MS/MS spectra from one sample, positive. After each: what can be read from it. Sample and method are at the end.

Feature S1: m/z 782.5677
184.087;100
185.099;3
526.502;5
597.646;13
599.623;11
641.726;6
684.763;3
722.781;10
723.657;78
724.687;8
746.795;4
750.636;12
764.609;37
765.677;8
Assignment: Likely the lipid PC 36:4 (C44H80NO8P, [M+H]+). Retention 26.0 min.

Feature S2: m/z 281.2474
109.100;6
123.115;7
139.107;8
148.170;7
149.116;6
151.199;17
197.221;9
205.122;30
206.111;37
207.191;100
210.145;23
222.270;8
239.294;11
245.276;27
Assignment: Composition C18H33O2+; not identified further. This ion alone may not settle the call. Some main peaks are unassigned, so the spectrum may be mixed. Retention 26.8 min.

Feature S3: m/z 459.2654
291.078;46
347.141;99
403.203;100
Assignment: Tentative composition C27H40O4P+. Retention 26.4 min.
Assigned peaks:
m/z 403.203 C23H32O4P+ (loss of C4H8)
m/z 347.141 C19H24O4P+
m/z 291.078 C15H16O4P+

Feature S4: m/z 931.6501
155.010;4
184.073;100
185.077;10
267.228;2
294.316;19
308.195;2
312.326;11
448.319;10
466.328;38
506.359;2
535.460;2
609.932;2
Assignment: Tentatively the lipid LPE O-18:1 (C23H48NO6P, [2M+H]+). This ion alone may not settle the call. Retention 26.5 min.
Assigned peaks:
m/z 312.326 C20H42NO+
m/z 294.316 C20H40N+
m/z 184.073 C5H15NO4P+

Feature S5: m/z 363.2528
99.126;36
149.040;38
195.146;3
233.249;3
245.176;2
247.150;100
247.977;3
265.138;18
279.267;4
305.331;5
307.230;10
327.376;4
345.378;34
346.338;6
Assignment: Composition C22H35O4+; not identified further. A better scan would help confirm this. Retention 27.4 min.

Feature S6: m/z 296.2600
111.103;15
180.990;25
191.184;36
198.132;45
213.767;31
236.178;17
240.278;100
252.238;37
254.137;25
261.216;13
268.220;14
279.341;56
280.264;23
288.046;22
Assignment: Tentative composition C18H34NO2+. This ion alone may not settle the call. Retention 26.8 min.

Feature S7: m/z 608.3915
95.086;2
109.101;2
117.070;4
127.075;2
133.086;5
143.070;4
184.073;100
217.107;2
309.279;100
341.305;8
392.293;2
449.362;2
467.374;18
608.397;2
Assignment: Tentative composition C30H59NO9P+. Retention 25.2 min.
Assigned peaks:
m/z 608.397 precursor
m/z 467.374 C28H51O5+
m/z 341.305 C21H41O3+
m/z 309.279 C20H37O2+
m/z 184.073 C5H15NO4P+
m/z 133.086 C6H13O3+
m/z 117.070 C9H9+

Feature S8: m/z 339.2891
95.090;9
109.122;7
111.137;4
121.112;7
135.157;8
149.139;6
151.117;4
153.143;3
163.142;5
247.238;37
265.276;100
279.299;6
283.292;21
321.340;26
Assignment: Composition C21H39O3+; not identified further. A better scan would help confirm this. Retention 25.9 min.

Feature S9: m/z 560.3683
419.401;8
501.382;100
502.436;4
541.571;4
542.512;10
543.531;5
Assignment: Composition C27H56NNaO7P+; not identified further. This ion alone may not settle the call. Retention 26.1 min.

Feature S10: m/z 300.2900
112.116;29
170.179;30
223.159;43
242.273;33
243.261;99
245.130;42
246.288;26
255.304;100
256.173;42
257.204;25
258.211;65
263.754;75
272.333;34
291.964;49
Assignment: Tentative composition C18H38NO2+. Some main peaks are unassigned, so the spectrum may be mixed. Retention 27.1 min.

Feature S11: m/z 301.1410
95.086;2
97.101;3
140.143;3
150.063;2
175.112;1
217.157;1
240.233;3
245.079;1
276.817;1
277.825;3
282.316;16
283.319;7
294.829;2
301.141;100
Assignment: Composition C16H22NaO4+; not identified further. A better scan would help confirm this. Retention 25.5 min.

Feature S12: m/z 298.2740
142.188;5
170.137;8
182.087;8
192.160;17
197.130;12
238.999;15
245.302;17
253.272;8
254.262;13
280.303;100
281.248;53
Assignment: Composition C18H36NO2+; not identified further. Some main peaks are unassigned, so the spectrum may be mixed. Retention 26.8 min.

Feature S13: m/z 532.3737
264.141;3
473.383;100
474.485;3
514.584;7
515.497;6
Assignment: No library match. Candidate ion formulas, none certain: C28H55NO6P+ 0.14. Retention 26.2 min.

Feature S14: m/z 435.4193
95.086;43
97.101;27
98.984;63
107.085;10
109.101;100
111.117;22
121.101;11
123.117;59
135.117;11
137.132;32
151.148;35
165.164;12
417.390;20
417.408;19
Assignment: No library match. No confident formula. Mass differences fit H2O to 417.408. Low-mass fragments fit 165.164 C12H21+, 151.148 C11H19+, 137.132 C10H17+, 135.117 C10H15+, 123.117 C9H15+, 121.101 C9H13+, 111.117 C8H15+, 109.101 C8H13+, 107.085 C8H11+, 97.101 C7H13+, 95.086 C7H11+. Retention 27.6 min.

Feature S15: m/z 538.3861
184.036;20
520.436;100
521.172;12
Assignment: Tentative composition C27H57NO7P+. Some main peaks are unassigned, so the spectrum may be mixed. Retention 26.6 min.

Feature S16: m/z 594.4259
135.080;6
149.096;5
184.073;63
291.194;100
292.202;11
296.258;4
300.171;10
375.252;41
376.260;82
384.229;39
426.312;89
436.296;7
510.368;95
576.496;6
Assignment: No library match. Candidate ion formulas, none certain: C34H61NO5P+ 0.17. Retention 27.1 min.

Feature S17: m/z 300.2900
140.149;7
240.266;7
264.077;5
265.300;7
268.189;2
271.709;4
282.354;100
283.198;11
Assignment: Tentative composition C18H38NO2+. Retention 26.0 min.

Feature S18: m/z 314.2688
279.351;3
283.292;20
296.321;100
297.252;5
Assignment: Tentative composition C18H36NO3+. Some main peaks are unassigned, so the spectrum may be mixed. Retention 26.8 min.

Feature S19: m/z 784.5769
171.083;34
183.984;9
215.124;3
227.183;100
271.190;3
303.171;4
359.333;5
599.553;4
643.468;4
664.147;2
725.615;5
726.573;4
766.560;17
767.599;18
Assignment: Composition C40H82NO13+; not identified further. A better scan would help confirm this. Some main peaks are unassigned, so the spectrum may be mixed. Retention 25.2 min.

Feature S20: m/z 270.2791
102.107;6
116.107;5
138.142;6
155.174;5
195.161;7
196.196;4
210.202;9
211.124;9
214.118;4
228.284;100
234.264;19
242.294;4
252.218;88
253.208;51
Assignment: Tentative composition C17H36NO+. Retention 26.1 min.

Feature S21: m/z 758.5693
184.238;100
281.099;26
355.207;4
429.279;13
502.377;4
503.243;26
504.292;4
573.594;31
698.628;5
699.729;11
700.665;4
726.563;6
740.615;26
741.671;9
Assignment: Tentative composition C42H81NO8P+. Some main peaks are unassigned, so the spectrum may be mixed. Retention 25.1 min.

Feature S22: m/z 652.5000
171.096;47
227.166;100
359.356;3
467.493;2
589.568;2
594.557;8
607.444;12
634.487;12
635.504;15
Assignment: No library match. No confident formula. Mass differences fit H2O to 634.487, C2H7N to 607.444. Retention 27.3 min.

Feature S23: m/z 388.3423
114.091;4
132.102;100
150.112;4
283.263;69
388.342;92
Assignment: Likely 2-[bis(2-hydroxyethyl)amino]ethyl hexadecanoate, CCCCCCCCCCCCCCCC(=O)OCCN(CCO)CCO or a close isomer (C22H45NO4, [M+H]+). Retention 25.8 min.
Assigned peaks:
m/z 388.342 precursor
m/z 283.263 C18H35O2+
m/z 132.102 C6H14NO2+
Chance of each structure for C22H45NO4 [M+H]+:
2-[bis(2-hydroxyethyl)amino]ethyl hexadecanoate, CCCCCCCCCCCCCCCC(=O)OCCN(CCO)CCO: 0.71
something else: 0.29

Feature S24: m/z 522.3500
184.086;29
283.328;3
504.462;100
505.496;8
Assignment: Composition C26H53NO7P+; not identified further. A better scan would help confirm this. Some main peaks are unassigned, so the spectrum may be mixed. Retention 25.4 min.

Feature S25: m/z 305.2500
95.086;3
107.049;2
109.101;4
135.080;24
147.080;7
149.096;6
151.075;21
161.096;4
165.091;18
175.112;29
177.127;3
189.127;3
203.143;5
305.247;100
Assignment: Tentative composition C20H33O2+. Retention 26.3 min.
Assigned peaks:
m/z 305.247 precursor
m/z 203.143 C14H19O+
m/z 189.127 C13H17O+
m/z 177.127 C12H17O+
m/z 175.112 C12H15O+
m/z 165.091 C10H13O2+
m/z 161.096 C11H13O+
m/z 151.075 C9H11O2+
m/z 149.096 C10H13O+
m/z 147.080 C10H11O+
m/z 135.080 C9H11O+
m/z 109.101 C8H13+
m/z 107.049 C7H7O+
m/z 95.086 C7H11+

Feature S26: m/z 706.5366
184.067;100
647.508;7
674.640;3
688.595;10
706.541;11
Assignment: Tentative composition C38H77NO8P+. A better scan would help confirm this. Some main peaks are unassigned, so the spectrum may be mixed. Retention 25.7 min.

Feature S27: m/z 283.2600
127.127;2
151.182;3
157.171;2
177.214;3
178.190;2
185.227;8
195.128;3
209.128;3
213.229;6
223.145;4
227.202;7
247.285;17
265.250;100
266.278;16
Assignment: Tentative composition C16H36NaO2+. Retention 26.8 min.
Assigned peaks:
m/z 265.250 C16H34NaO+ (loss of H2O)
m/z 185.227 C13H29+ (loss of C3H7NaO2)

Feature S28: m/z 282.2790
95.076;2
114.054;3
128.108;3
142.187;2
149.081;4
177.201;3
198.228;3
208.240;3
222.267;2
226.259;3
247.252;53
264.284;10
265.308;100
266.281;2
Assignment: Composition C18H36NO+; not identified further. A better scan would help confirm this. Some main peaks are unassigned, so the spectrum may be mixed. Retention 25.5 min.

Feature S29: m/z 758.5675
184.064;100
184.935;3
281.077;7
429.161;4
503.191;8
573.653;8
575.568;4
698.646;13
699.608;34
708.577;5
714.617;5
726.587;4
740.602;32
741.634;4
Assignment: Tentative composition C42H81NO8P+. Retention 26.9 min.
Assigned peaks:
m/z 281.077 C10H18O7P+

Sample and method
Sample origin: Mus musculus; MERS coronavirus
Acquired on: LTQ Orbitrap Velos
Preparation in this study: MPLEx chloroform/methanol extraction of lung homogenate; lipid (organic) phase analysed by LC-MS/MS on an LTQ Orbitrap Velos, positive mode, HSS T3 column.
Method: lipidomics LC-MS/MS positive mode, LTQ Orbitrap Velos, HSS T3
Strain: C57BL/6J-hDPP4
Treatment: icMERS-CoV MA1 infection, 5x10^6 pfu
Material: lung
Dose: 5x10^6 pfu
Time: day 4
Project: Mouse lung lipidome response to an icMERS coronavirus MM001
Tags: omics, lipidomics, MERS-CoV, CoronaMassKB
